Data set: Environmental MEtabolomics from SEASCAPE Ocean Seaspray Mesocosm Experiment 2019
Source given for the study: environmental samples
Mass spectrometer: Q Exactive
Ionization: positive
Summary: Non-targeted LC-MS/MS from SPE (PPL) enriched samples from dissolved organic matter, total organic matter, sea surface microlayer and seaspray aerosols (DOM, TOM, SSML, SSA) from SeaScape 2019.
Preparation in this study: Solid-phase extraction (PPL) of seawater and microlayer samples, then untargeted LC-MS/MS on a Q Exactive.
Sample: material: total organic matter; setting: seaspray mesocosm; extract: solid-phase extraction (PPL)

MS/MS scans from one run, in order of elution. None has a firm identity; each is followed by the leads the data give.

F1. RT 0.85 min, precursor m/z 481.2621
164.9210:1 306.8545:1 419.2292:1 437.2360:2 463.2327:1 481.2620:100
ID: The ion is C20H42NaO11+. Another ion of the same compound would help confirm this.

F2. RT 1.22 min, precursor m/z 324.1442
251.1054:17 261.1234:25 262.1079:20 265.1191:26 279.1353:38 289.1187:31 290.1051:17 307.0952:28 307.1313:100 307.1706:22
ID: Not annotated.

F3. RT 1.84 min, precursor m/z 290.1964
85.0651:34[C5H9O+] 99.0442:37[C5H7O2+ (C9H21NO3 lost)] 119.0859:42[C9H11+ (C5H17NO5 lost)] 137.0961:46[C9H13O+ (C5H15NO4 lost)] 138.0547:100[C7H8NO2+ (C7H20O3 lost)] 207.1381:67[C13H19O2+ (CH9NO3 lost)] 230.0839:39 244.0978:36 272.1310:35 273.1250:28
ID: The ion is C14H28NO5+. A better scan would help confirm this.
